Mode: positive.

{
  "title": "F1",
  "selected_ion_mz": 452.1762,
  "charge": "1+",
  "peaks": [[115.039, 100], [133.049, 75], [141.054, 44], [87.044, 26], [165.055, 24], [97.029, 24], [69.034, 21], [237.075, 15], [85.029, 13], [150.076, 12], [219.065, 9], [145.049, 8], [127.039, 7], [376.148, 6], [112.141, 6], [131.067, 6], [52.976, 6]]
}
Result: [M+NH4]+ of C18H26O12; a weak lead is COc1cc(OC2OC(COC3OCC(O)(CO)C3O)C(O)C(O)C2O)ccc1O or something close to it. Retention 2.0 min.
Candidates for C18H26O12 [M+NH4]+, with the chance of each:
COc1cc(OC2OC(COC3OCC(O)(CO)C3O)C(O)C(O)C2O)ccc1O (0.32)
COc1cc(OC2OC(CO)C(O)C(O)C2OC2OCC(O)(CO)C2O)ccc1O (0.05)
none of these (0.63)
Peak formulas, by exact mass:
69.034 = C4H5O+
85.029 = C4H5O2+
87.044 = C4H7O2+
97.029 = C5H5O2+
115.039 = C5H7O3+
127.039 = C6H7O3+
133.049 = C5H9O4+
141.054 = C7H9O3+
145.049 = C6H9O4+
150.076 = C5H12NO4+
165.055 = C9H9O3+
219.065 = C12H11O4+
237.075 = C12H13O5+

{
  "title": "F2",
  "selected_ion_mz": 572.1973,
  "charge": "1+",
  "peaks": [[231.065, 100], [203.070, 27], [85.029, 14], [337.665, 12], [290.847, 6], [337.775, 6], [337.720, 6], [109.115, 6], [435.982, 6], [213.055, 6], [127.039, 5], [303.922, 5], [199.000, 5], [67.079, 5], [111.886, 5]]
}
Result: Tentative formulas, best first: C25H34NO14+ (score 0.51, explains 49%). Top candidate: [M+NH4]+ of C25H30O14. Under C25H34NO14+: fragments: 231.065 C13H11O4+, 213.055 C13H9O3+, 203.070 C12H11O3+, 127.039 C6H7O3+, 85.029 C4H5O2+. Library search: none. Retention 2.0 min.

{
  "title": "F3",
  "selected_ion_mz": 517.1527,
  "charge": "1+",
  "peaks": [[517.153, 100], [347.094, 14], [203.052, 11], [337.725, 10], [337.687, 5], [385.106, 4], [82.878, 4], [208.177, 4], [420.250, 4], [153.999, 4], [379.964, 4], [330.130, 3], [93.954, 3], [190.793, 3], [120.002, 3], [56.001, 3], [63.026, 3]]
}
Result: Ion formula probably C20H30NaO14+. Retention 2.8 min.

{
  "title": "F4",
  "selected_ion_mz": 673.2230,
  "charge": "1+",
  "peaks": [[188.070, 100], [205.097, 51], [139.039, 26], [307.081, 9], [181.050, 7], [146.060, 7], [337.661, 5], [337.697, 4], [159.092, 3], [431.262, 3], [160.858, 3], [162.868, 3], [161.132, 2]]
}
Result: Tentative formulas, best first: C32H37N2O14+ (score 0.10, explains 75%). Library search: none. Retention 3.3 min.

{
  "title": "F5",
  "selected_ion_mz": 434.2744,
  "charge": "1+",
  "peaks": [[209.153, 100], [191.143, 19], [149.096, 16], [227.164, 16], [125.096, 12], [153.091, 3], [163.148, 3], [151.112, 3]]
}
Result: Ion C21H40NO8+, likely [M+NH4]+ of C21H36O8; structure open. Retention 4.0 min.
Peak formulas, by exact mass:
125.096 = C8H13O+
149.096 = C10H13O+
191.143 = C13H19O+
209.153 = C13H21O2+
227.164 = C13H23O3+

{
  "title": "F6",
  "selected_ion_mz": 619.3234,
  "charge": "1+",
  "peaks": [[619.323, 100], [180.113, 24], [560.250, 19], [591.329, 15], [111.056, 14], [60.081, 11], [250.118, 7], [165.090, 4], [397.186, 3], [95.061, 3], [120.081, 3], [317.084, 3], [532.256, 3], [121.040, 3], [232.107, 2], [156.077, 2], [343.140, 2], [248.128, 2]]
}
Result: Neutral losses: CO to 591.329, C3H9N to 560.250. Fragments with one fitting formula: 156.077 C6H10N3O2+, 120.081 C8H10N+, 111.056 C5H7N2O+, 95.061 C5H7N2+, 60.081 C3H10N+. No confident formula. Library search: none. Retention 4.0 min.

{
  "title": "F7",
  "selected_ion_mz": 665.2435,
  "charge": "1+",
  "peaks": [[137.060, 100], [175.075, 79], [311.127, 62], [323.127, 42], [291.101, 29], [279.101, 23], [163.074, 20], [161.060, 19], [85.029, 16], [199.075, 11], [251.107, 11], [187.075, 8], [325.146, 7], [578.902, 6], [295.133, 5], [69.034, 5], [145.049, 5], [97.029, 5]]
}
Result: [M+H-H2O]+ of C32H42O16; a weak lead is COc1cc(C2Oc3c(OC)cc(C=CCOC4OC(CO)C(O)C(O)C4O)cc3C2CO)ccc1OC1OC(CO)C(O)C(O)C1O or something close to it. Likely class: 2-arylbenzofuran flavonoids. Retention 4.0 min.
Peak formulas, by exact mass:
69.034 = C4H5O+
85.029 = C4H5O2+
97.029 = C5H5O2+
137.060 = C8H9O2+
161.060 = C10H9O2+
175.075 = C11H11O2+
187.075 = C12H11O2+
199.075 = C13H11O2+
251.107 = C17H15O2+
279.101 = C18H15O3+
291.101 = C19H15O3+
295.133 = C19H19O3+
311.127 = C19H19O4+
323.127 = C20H19O4+

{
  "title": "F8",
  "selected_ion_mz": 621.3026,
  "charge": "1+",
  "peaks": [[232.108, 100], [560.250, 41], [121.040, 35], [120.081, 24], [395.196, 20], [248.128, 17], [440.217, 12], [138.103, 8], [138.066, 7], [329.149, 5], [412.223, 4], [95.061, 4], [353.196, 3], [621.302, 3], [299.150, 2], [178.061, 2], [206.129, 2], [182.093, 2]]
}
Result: Fragments with one fitting formula: 138.103 C7H12N3+, 138.066 C6H8N3O+, 120.081 C8H10N+. Possible markers: 120.081 (phenylalanine immonium). No confident formula. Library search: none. Retention 4.1 min.

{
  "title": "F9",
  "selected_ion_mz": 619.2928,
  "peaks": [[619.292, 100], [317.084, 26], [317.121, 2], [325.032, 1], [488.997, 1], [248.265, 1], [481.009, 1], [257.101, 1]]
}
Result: Ion C27H48NaO14+, likely [M+Na]+ of C27H48O14; structure open. This scan alone may not settle the call. Retention 4.3 min.
Peak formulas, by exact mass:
317.084 = C11H18NaO9+
317.121 = C12H22NaO8+
619.292 = C27H48NaO14+ precursor

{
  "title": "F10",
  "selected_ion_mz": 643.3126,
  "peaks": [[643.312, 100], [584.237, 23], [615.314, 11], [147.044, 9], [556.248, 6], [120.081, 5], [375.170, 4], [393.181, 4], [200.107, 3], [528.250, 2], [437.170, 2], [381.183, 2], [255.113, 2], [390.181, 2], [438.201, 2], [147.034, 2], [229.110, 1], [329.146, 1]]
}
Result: Ion formula probably C36H43N4O7+. Retention 4.7 min.
Peak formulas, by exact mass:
120.081 = C8H10N+
147.044 = C9H7O2+
200.107 = C13H14NO+
255.113 = C15H15N2O2+
329.146 = C13H21N4O6+
375.170 = C23H23N2O3+
381.183 = C22H25N2O4+
390.181 = C23H24N3O3+
393.181 = C23H25N2O4+
437.170 = C24H25N2O6+
438.201 = C24H28N3O5+
528.250 = C31H34N3O5+
584.237 = C33H34N3O7+
643.312 = C36H43N4O7+ precursor

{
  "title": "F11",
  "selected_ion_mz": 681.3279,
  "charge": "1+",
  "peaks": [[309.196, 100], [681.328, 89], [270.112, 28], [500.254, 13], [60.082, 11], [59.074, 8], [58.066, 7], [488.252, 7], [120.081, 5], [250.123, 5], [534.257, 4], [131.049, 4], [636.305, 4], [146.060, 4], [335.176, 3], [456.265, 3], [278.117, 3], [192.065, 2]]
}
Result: Fragments with one fitting formula: 60.082 C3H10N+, 58.066 C3H8N+. No confident formula. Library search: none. Retention 4.8 min.

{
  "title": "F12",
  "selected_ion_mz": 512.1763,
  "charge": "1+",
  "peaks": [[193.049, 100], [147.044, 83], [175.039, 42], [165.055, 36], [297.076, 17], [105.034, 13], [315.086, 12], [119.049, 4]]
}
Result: [M+NH4]+ of C23H26O12; a weak lead is O=C(O)C1=COC(OC2OC(CO)C(O)C(O)C2O)C2C(COC(=O)c3ccccc3)=CCC12O or something close to it. Likely class: Prenol lipids. Retention 4.8 min.
Candidates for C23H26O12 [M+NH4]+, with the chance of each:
O=C(O)C1=COC(OC2OC(CO)C(O)C(O)C2O)C2C(COC(=O)c3ccccc3)=CCC12O (0.20)
O=C(O)C1=COC(OC2OC(CO)C(O)C(O)C2O)C2C(COC(=O)c3ccccc3)=CC(O)C12 (0.18)
none of these (0.62)
Peak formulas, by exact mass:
105.034 = C7H5O+
119.049 = C8H7O+
147.044 = C9H7O2+
165.055 = C9H9O3+
175.039 = C10H7O3+
193.049 = C10H9O4+
315.086 = C17H15O6+

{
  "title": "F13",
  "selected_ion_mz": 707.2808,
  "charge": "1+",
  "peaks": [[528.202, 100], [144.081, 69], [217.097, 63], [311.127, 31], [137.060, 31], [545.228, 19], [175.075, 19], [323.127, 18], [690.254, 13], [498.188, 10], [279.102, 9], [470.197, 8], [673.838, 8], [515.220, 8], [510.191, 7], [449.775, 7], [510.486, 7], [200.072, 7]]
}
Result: Ion formula probably C37H43N2O12+. This ion alone may not settle the call. Retention 4.9 min.
Peak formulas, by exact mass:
137.060 = C8H9O2+
144.081 = C10H10N+
175.075 = C11H11O2+
200.072 = C12H10NO2+
217.097 = C12H13N2O2+
279.102 = C18H15O3+
311.127 = C19H19O4+
323.127 = C20H19O4+
470.197 = C29H28NO5+
510.191 = C31H28NO6+
528.202 = C31H30NO7+
545.228 = C31H33N2O7+
690.254 = C37H40NO12+

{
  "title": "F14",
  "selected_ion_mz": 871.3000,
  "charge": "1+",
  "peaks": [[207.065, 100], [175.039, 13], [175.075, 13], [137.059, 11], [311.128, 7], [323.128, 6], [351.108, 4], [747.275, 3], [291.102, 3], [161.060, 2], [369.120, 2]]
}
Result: Ion formula probably C43H51O19+. Retention 4.9 min.
Peak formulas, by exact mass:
137.059 = C8H9O2+
175.039 = C10H7O3+
175.075 = C11H11O2+
207.065 = C11H11O4+
311.128 = C19H19O4+
323.128 = C20H19O4+

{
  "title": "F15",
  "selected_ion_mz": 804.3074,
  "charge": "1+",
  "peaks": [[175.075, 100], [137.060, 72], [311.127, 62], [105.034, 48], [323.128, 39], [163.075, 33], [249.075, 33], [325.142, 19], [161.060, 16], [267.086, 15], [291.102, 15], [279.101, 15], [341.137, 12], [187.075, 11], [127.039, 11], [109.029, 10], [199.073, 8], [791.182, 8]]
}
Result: Fragments with one fitting formula: 127.039 C6H7O3+, 109.029 C6H5O2+. No confident formula. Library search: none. Retention 5.1 min.

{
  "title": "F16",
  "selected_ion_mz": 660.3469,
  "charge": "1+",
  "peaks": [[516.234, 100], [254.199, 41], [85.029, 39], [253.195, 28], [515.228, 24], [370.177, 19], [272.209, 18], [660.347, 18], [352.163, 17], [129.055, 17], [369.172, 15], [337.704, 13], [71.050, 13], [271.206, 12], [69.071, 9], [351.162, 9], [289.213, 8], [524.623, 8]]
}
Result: Ion formula probably C33H55O11S+. What was isolated is the M+1 isotope of that ion. Retention 5.8 min.

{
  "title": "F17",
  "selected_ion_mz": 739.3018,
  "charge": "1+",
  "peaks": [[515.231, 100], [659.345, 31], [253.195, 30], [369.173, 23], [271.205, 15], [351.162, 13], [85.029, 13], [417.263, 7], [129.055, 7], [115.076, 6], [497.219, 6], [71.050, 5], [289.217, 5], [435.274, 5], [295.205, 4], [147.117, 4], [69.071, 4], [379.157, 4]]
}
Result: Ion formula probably C33H55O14S2+. Retention 5.9 min.
Peak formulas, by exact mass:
69.071 = C5H9+
71.050 = C4H7O+
85.029 = C4H5O2+
115.076 = C6H11O2+
129.055 = C6H9O3+
147.117 = C11H15+
253.195 = C19H25+
271.205 = C19H27O+
289.217 = C19H29O2+
295.205 = C21H27O+
351.162 = C19H27O4S+
497.219 = C25H37O8S+
515.231 = C25H39O9S+
659.345 = C33H55O11S+

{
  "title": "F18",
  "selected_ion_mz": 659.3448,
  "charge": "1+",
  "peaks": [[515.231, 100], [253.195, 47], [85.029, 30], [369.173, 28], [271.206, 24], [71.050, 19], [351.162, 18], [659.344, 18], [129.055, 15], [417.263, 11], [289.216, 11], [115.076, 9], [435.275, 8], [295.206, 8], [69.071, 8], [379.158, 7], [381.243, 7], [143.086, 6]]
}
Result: Ion C33H55O11S+, likely [M+H]+ of C33H54O11S; structure open. Retention 5.9 min.
Peak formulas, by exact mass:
69.071 = C5H9+
71.050 = C4H7O+
85.029 = C4H5O2+
115.076 = C6H11O2+
129.055 = C6H9O3+
143.086 = C11H11+
253.195 = C19H25+
271.206 = C19H27O+
289.216 = C19H29O2+
295.206 = C21H27O+
351.162 = C19H27O4S+
369.173 = C19H29O5S+
379.158 = C20H27O5S+
417.263 = C25H37O5+
435.275 = C25H39O6+
515.231 = C25H39O9S+
659.344 = C33H55O11S+ precursor

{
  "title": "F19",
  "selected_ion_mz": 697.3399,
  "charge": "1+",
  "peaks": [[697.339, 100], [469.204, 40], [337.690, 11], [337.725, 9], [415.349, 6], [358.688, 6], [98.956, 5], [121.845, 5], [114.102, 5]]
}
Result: The ion is C33H54NaO14+. This ion alone may not settle the call. Retention 5.9 min.

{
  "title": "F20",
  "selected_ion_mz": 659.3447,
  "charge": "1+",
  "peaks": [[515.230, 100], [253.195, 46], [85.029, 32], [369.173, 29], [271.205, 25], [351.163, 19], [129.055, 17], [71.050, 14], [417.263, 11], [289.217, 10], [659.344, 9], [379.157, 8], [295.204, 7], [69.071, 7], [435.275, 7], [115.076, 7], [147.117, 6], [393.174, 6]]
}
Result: [M+H]+ of C33H54O11S; a weak lead is CC1CCC2(OC1)OC1CC3C4CCC5CC(O)CC(OC6OC(C)C(OS(=O)(=O)O)C(O)C6O)C5(C)C4CCC3(C)C1C2C or something close to it. Retention 6.2 min.
Peak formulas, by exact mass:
69.071 = C5H9+
71.050 = C4H7O+
85.029 = C4H5O2+
115.076 = C6H11O2+
129.055 = C6H9O3+
147.117 = C11H15+
253.195 = C19H25+
271.205 = C19H27O+
289.217 = C19H29O2+
351.163 = C19H27O4S+
369.173 = C19H29O5S+
379.157 = C20H27O5S+
417.263 = C25H37O5+
435.275 = C25H39O6+
515.230 = C25H39O9S+
659.344 = C33H55O11S+ precursor

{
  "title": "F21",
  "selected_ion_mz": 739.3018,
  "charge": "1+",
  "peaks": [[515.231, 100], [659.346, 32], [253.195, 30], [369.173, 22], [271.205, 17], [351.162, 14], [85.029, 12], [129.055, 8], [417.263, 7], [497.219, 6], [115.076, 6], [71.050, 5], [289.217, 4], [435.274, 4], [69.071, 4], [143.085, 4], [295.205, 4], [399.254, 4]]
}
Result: Ion formula probably C33H55O14S2+. Retention 6.3 min.
Peak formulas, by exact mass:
71.050 = C4H7O+
85.029 = C4H5O2+
115.076 = C6H11O2+
129.055 = C6H9O3+
253.195 = C19H25+
271.205 = C19H27O+
289.217 = C19H29O2+
351.162 = C19H27O4S+
497.219 = C25H37O8S+
515.231 = C25H39O9S+
659.346 = C33H55O11S+

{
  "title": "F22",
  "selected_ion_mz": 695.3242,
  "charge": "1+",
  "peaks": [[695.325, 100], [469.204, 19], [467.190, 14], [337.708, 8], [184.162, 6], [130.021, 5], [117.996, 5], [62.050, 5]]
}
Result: Ion C33H52NaO14+, likely [M+Na]+ of C33H52O14; structure open. This ion alone may not settle the call. Retention 6.3 min.
Peak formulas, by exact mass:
469.204 = C21H34NaO10+
695.325 = C33H52NaO14+ precursor

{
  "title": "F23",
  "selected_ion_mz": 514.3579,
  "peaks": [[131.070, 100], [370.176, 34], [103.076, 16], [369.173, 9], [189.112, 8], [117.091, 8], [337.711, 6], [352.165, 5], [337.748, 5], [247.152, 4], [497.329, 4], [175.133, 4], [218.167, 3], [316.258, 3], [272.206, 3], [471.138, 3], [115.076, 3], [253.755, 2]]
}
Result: Ion C24H52NO10+, likely [M+NH4]+ of C24H48O10; structure open. This scan alone may not settle the call. Retention 6.8 min.
Candidates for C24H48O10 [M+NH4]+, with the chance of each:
CC(O)COC(C)COC(C)COC(C)COC(C)COC(C)COC(C)COC(C)C(=O)O (in silico) (0.14)
CC(O)COC(C)COC(C)COC(C)C(=O)OC(C)COC(C)COC(C)COC(C)CO (0.07)
CC(O)COC(C)COC(C)COC(C)COC(C)COC(C)COC(C)COCCC(=O)O (0.03)
none of these (0.76)
Peak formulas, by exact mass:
103.076 = C5H11O2+
117.091 = C6H13O2+
131.070 = C6H11O3+
175.133 = C9H19O3+
189.112 = C9H17O4+

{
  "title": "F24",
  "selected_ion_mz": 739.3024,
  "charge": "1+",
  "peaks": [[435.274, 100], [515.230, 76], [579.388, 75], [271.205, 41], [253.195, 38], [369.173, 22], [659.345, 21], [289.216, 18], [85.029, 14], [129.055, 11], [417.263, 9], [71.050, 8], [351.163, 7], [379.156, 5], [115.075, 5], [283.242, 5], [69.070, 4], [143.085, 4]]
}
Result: Neutral losses: SO3 to 659.345. Fragments with one fitting formula: 115.075 C6H11O2+, 85.029 C4H5O2+, 71.050 C4H7O+. No confident formula. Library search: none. Retention 8.7 min.

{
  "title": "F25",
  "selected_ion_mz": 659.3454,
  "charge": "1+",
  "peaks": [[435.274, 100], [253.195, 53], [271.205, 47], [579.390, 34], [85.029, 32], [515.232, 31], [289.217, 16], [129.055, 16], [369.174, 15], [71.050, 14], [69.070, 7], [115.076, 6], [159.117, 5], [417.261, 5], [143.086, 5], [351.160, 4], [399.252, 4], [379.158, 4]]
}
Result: [M+H]+ of C33H54O11S; a weak lead is CC1CCC2(OC1)OC1CC3C4CCC5CC(O)CC(OC6OC(C)C(OS(=O)(=O)O)C(O)C6O)C5(C)C4CCC3(C)C1C2C or something close to it. Likely class: Steroids and steroid derivatives. Retention 8.7 min.
Candidates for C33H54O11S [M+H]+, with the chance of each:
CC1CCC2(OC1)OC1CC3C4CCC5CC(O)CC(OC6OC(C)C(OS(=O)(=O)O)C(O)C6O)C5(C)C4CCC3(C)C1C2C (0.07)
CC1CCC2(OC1)OC1CC3C4CCC5CC(OS(=O)(=O)O)CC(OC6OC(C)C(O)C(O)C6O)C5(C)C4CCC3(C)C1C2C (in silico) (0.03)
none of these (0.90)
Peak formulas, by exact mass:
69.070 = C5H9+
71.050 = C4H7O+
85.029 = C4H5O2+
115.076 = C6H11O2+
129.055 = C6H9O3+
143.086 = C11H11+
159.117 = C12H15+
253.195 = C19H25+
271.205 = C19H27O+
289.217 = C19H29O2+
351.160 = C22H23O4+
369.174 = C19H29O5S+
399.252 = C25H35O4+
435.274 = C25H39O6+
515.232 = C25H39O9S+
579.390 = C33H55O8+

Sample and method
Organism: Squamellaria kajewskii
Instrument: Orbitrap Fusion
Material: stem
Setting: botanical garden, adult live plants
Data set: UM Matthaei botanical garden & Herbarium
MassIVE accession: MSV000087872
